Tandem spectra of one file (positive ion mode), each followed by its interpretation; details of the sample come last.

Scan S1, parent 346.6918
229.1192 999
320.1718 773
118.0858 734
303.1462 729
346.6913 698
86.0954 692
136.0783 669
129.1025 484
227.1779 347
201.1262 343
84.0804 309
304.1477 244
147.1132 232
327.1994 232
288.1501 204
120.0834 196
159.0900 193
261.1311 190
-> By mass alone: 118.0858 C5H12NO2+, 86.0954 C5H12N+, 84.0804 C5H10N+. Often a marker: 86.0954 (leucine or isoleucine immonium), 84.0804 (lysine or pipecolate immonium); isomers are possible. Formula: undetermined. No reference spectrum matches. Observed at 2.0 min.

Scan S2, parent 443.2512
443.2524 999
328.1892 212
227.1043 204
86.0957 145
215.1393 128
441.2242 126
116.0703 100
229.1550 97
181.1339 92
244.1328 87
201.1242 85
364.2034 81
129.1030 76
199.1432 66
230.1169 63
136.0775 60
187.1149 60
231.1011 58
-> C20H35N4O7+; most likely C20H34N4O7 as [M+H]+. No structure assigned. A better scan would help confirm this. Confidence 0.74. Observed at 2.0 min.

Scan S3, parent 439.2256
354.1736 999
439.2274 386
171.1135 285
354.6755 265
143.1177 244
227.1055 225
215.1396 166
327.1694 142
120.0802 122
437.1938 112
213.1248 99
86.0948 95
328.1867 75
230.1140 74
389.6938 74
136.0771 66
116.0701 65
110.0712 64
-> By mass alone: 136.0771 C8H10NO+, 116.0701 C5H10NO2+. Formula: undetermined. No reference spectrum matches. Observed at 2.0 min.

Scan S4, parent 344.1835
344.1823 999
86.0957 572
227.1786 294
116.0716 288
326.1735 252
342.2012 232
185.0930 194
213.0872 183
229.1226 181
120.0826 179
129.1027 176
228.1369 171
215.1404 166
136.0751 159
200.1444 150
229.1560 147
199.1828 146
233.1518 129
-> Losses from the precursor: H2O to 326.1735, C5H7NO3 to 215.1404. Best ion formula, uncertain: C15H26N3O6+. A better scan would help confirm this. Confidence 0.79. Observed at 2.1 min.

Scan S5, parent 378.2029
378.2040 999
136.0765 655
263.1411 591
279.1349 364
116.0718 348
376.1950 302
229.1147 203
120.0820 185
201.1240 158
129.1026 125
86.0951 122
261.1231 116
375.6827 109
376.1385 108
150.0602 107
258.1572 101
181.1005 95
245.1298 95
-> C19H28N3O5+; most likely C19H27N3O5 as [M+H]+. No structure assigned. A better scan would help confirm this. Confidence 0.93. Observed at 2.0 min.
Chance of each structure for C19H27N3O5 [M+H]+: Val-Tyr-Pro, CC(C)C(N)C(=O)NC(Cc1ccc(O)cc1)C(=O)N1CCCC1C(=O)O 0.12; Tyr-Val-Pro, CC(C)C(NC(=O)C(N)Cc1ccc(O)cc1)C(=O)N1CCCC1C(=O)O 0.04; not listed 0.84

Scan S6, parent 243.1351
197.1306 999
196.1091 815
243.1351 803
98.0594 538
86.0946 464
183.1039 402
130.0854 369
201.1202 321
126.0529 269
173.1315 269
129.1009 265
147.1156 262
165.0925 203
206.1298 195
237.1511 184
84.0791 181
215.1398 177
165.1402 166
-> Losses from the precursor: CO to 215.1398, CH2O2 to 197.1306. Best ion formula, uncertain: C11H19N2O4+. Observed at 2.0 min.

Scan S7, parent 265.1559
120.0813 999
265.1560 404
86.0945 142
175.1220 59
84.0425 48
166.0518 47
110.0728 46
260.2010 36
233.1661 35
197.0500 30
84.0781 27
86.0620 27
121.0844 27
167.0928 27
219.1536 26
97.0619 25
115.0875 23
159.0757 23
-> Peaks explained: 175.1220 C11H15N2+, 120.0813 C8H10N+. Likely Phenylalanylvaline, CC(C)C(NC(=O)C(N)Cc1ccccc1)C(=O)O or a close isomer (C14H20N2O3, [M+H]+). Class: Carboxylic acids and derivatives. Confidence 0.84. Observed at 2.1 min.
Chance of each structure for C14H20N2O3 [M+H]+: Phenylalanylvaline, CC(C)C(NC(=O)C(N)Cc1ccccc1)C(=O)O 0.84; not listed 0.16

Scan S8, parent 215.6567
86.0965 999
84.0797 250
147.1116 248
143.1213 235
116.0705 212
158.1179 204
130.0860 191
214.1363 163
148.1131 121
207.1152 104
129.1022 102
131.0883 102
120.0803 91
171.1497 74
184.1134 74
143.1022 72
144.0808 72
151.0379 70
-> Formula: undetermined. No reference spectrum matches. Observed at 2.0 min.

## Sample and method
Sample origin: Mus musculus
MS platform: maXis
Preparation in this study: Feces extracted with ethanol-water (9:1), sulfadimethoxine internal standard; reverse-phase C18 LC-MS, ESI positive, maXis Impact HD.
Material: feces
Strain: C57Bl/6
Time: 6 months
Genotype: Cd8a knockout
Method: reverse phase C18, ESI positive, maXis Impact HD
Health: NASH, obesity, CD8KO
Extract: ethanol-water (9:1)
Treatment: high-fat diet
Antibiotics: none
Title: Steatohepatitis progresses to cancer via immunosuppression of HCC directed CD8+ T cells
